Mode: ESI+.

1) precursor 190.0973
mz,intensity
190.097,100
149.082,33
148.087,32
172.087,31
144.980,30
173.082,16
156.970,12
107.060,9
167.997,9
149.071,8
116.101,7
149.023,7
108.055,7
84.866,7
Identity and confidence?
Tentative composition C10H12N3O+. RT 11.9 min.

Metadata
MS platform: Q Exactive
Method: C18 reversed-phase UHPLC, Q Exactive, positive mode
Run type: blank
Dataset: SEED - Rat Cecum
Keywords: SEED, CMI, rat, cecum
MassIVE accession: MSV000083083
